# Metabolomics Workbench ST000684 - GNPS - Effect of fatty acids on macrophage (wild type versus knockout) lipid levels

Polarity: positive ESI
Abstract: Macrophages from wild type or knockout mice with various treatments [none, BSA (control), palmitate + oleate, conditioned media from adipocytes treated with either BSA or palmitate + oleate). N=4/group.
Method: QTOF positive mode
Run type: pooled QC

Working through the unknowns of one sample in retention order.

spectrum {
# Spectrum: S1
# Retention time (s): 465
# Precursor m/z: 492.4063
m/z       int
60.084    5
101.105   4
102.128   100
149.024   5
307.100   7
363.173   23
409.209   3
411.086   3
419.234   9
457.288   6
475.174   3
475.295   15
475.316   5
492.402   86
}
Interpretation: Fragments with one fitting formula: 102.128 C6H16N+. Ranked ion formulas (unconfirmed): C30H54NO4+, score 0.09. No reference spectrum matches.

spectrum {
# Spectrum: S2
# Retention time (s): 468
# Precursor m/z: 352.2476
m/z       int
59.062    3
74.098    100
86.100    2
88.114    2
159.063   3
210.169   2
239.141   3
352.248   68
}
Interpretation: Tentative composition C20H34NO4+. This scan alone may not settle the call.

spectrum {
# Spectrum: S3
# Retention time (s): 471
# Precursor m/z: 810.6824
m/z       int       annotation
252.269   3
264.268   18        C18H34N+
282.279   4
600.608   4
612.609   20        C42H78NO+
614.624   4         C42H80NO+
630.618   62        C42H80NO2+
648.631   10        C42H82NO3+
792.671   100       C48H90NO7+ loss of H2O
793.673   2
810.682   26        precursor
}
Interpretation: A weak lead: HexCer 42:2;O2, C48H91NO8, [M+H]+. Confidence 0.55.

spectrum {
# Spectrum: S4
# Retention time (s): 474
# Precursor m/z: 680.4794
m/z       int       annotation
439.206   4
495.264   17        C30H40O4P+
551.327   24        C34H48O4P+
607.392   32        C38H56O4P+ loss of C4H11N
663.453   100       C42H64O4P+ loss of NH3
680.482   17        precursor
}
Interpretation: Tentatively Tris(2,4-di-tert-butylphenyl)phosphate, CC(C)(C)c1ccc(OP(=O)(Oc2ccc(C(C)(C)C)cc2C(C)(C)C)Oc2ccc(C(C)(C)C)cc2C(C)(C)C)c(C(C)(C)C)c1 (C42H63O4P, [M+NH4]+). Confidence 0.50.
Possible structures for C42H63O4P [M+NH4]+ (probability): Tris(2,4-di-tert-butylphenyl)phosphate, CC(C)(C)c1ccc(OP(=O)(Oc2ccc(C(C)(C)C)cc2C(C)(C)C)Oc2ccc(C(C)(C)C)cc2C(C)(C)C)c(C(C)(C)C)c1 0.50 | tris(3,5-ditert-butylphenyl) phosphate, CC(C)(C)c1cc(OP(=O)(Oc2cc(C(C)(C)C)cc(C(C)(C)C)c2)Oc2cc(C(C)(C)C)cc(C(C)(C)C)c2)cc(C(C)(C)C)c1 0.04 | something else 0.46

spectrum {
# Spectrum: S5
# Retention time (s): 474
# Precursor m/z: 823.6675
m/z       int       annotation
640.601   11
764.593   22        C43H84NNaO6P+ loss of C3H9N
823.667   100       precursor
}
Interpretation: Lipid SM 41:1;O2 (C46H93N2O6P, [M+Na]+); chains and positions are not fixed. Confidence 0.95.

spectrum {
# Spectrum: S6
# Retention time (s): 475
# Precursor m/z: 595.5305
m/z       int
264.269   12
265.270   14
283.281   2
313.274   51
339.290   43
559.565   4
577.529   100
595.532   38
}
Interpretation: The ion is C37H71O5+. This scan alone may not settle the call.

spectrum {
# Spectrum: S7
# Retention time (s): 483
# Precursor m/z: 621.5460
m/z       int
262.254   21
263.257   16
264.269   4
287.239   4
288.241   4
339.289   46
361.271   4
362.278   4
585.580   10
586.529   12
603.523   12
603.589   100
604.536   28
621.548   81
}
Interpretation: Tentative composition C39H73O5+. Some main peaks are unassigned, so the spectrum may be mixed.

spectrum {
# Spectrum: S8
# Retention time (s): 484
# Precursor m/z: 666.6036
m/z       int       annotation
343.305   6
344.311   10
362.277   5
369.354   28
551.506   100       C38H65NO+•
554.337   12
603.611   8
613.599   5
631.530   7
631.567   13        C41H75O4+ loss of H2O + NH3
648.624   14
649.528   4
649.551   6
649.585   16
}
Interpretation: Tentative composition C41H80NO5+. Confidence 0.76.

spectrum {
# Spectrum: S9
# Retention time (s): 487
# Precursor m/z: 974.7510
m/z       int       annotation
264.268   14        C18H34N+
602.623   2
614.624   11        C42H80NO+
632.635   82        C42H82NO2+
650.645   14        C42H84NO3+
794.680   3
914.669   5
956.744   92
974.752   100       precursor
}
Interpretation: The ion is C54H104NO13+. Confidence 1.00.

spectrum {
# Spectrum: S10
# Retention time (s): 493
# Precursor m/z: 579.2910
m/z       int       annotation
301.141   100       C16H22NaO4+
579.295   19        precursor
}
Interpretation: Tentative composition C32H44NaO8+. This scan alone may not settle the call. Confidence 0.78.

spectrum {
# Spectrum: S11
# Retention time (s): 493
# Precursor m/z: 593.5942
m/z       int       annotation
309.327   9         C20H41N2+
310.310   22        C20H40NO+
325.273   2
327.338   10        C20H43N2O+
337.364   1
339.287   6
450.359   1
533.548   1
561.533   1
575.512   1
575.540   9
575.577   2
591.698   1
593.594   100       precursor
}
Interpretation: Tentatively CCCCCCCCCCCCCCCCCC(=O)NCCNC(=O)CCCCCCCCCCCCCCCCC or a related isomer (C38H76N2O2, [M+H]+). Confidence 0.60.
Possible structures for C38H76N2O2 [M+H]+ (probability): CCCCCCCCCCCCCCCCCC(=O)NCCNC(=O)CCCCCCCCCCCCCCCCC 0.60 | N-(2-aminoethyl)-N-octadecanoyloctadecanamide, CCCCCCCCCCCCCCCCCC(=O)N(CCN)C(=O)CCCCCCCCCCCCCCCCC 0.04 | CC(C)CCCCCCCCCCCCCCC(=O)NCCNC(=O)CCCCCCCCCCCCCCC(C)C 0.04 | something else 0.32

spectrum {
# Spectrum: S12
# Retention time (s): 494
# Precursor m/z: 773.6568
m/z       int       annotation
264.267   5         C18H34N+
392.391   2
614.618   27
632.633   86        C42H82NO2+
633.631   2
712.601   4         C42H83NO5P+ loss of C2H7NO
755.639   15        C44H88N2O5P+ loss of H2O
773.649   100       precursor
}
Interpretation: A weak lead: PE-Cer 42:1;O2, C44H89N2O6P, [M+H]+. Confidence 0.70.

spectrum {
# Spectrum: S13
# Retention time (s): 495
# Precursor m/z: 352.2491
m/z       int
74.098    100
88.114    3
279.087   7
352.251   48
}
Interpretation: The ion is C20H34NO4+. This scan alone may not settle the call.

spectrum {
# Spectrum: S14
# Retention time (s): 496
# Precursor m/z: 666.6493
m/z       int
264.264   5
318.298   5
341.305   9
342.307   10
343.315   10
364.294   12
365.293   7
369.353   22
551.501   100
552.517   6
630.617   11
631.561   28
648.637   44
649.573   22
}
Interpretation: Losses from the precursor: H2O to 648.637. Ranked ion formulas (unconfirmed): C41H84N3O3+, score 0.61. If right, neutral C41H83N3O3, [M+H]+. Under C41H84N3O3+: fragment formulas: 648.637 C41H82N3O2+, 341.305 C21H41O3+. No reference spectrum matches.

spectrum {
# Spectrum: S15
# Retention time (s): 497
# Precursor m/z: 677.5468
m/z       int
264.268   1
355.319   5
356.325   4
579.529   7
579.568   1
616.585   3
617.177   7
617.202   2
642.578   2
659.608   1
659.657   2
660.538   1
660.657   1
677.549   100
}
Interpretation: Tentative composition C43H74NaO4+. Another ion of the same compound would help confirm this.

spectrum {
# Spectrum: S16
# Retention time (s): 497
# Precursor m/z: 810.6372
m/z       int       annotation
184.073   2         C5H15NO4P+
307.301   1
361.270   1
392.293   10
419.354   22
466.325   1
542.363   2
625.520   3
630.620   2         C42H80NO2+
648.607   1
669.615   16        C45H81O3+
792.660   3
792.707   1
810.636   100       precursor
}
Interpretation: Tentative composition C47H89NO7P+. Confidence 0.75.

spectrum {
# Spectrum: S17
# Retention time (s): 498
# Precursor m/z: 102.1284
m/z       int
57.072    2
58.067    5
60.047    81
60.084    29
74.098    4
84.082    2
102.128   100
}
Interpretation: Tentative composition C6H16N+.

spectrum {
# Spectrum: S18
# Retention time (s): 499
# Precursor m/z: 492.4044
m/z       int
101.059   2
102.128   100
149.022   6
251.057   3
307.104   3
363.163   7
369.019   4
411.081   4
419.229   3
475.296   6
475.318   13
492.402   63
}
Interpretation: Fragments with one fitting formula: 102.128 C6H16N+. Ranked ion formulas (unconfirmed): C30H54NO4+, score 0.27. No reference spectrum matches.

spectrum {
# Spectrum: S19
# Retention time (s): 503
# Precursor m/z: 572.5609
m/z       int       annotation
285.244   2
313.274   67        C19H37O3+
537.524   100       C35H69O3+ loss of H2O + NH3
555.535   60        C35H71O4+ loss of NH3
572.565   12        precursor
}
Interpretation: Tentative composition C35H74NO4+.

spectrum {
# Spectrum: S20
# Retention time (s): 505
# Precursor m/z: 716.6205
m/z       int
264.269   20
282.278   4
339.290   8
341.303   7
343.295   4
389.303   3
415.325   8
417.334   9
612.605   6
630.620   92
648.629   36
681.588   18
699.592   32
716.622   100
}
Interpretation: Losses from the precursor: NH3 to 699.592, C3H2O3 to 630.620. No confident formula. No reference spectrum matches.

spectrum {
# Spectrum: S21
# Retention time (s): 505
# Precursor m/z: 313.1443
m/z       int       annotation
57.071    6
65.041    3
71.088    5
81.070    5         C6H9+
91.054    84        C7H7+
95.082    5
149.023   100       C8H5O3+
205.086   27        C12H13O3+
239.070   4
257.249   3
271.937   5
295.220   4
296.199   5
313.146   50        precursor
}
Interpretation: [M+H]+ of C19H20O4; probably Benzyl butyl phthalate, CCCCOC(=O)c1ccccc1C(=O)OCc1ccccc1 or a near isomer. Confidence 0.80.
Possible structures for C19H20O4 [M+H]+ (probability): Benzyl butyl phthalate, CCCCOC(=O)c1ccccc1C(=O)OCc1ccccc1 0.44 | something else 0.56

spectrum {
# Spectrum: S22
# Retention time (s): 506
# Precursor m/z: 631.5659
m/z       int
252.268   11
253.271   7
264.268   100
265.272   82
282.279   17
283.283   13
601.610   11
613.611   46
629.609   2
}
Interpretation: Tentative composition C41H75O4+. Another ion of the same compound would help confirm this.

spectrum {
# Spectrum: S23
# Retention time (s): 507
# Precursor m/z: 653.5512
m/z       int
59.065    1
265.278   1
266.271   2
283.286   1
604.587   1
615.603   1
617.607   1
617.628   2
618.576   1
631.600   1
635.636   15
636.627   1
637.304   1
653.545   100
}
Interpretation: Reads as inorganic or metal-containing ion. Confidence 0.65.

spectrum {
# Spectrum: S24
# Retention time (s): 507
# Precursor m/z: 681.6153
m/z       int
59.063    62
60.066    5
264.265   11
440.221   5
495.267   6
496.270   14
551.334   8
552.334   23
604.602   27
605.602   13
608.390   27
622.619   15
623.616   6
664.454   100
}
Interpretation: The ion is C41H81N2O5+. Another ion of the same compound would help confirm this.

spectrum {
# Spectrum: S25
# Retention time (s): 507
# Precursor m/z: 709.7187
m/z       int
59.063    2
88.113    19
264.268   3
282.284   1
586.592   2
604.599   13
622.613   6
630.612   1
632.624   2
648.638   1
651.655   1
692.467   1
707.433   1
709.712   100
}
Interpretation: Fragments with one fitting formula: 88.113 C5H14N+. Ranked ion formulas (unconfirmed): C45H93N2O3+, score 0.26. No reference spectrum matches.

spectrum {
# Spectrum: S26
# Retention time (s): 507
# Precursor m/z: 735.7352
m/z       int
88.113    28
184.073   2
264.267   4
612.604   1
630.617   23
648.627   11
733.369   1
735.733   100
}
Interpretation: Fragments with one fitting formula: 88.113 C5H14N+. Ranked ion formulas (unconfirmed): C47H95N2O3+, score 0.27. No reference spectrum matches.

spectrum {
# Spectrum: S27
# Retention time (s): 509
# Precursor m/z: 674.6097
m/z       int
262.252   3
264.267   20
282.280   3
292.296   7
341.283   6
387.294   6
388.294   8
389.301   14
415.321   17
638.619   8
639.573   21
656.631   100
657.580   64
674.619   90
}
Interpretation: Losses from the precursor: NH3 to 657.580, H2O + NH3 to 639.573. No confident formula. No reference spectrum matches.

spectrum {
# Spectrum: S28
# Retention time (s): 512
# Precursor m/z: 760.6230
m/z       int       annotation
184.073   100       C5H15NO4P+
281.054   22
282.056   12
283.048   13
313.276   10
341.013   8
355.063   7
364.263   8         C25H34NO+
369.342   15
397.377   18
430.091   7
505.110   18
575.506   20
619.598   13
}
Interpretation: The ion is C43H87NO7P+. This scan alone may not settle the call. Confidence 0.91.

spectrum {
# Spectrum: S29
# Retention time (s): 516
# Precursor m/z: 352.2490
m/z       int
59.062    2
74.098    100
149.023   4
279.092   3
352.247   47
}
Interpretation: The ion is C20H34NO4+. This scan alone may not settle the call.
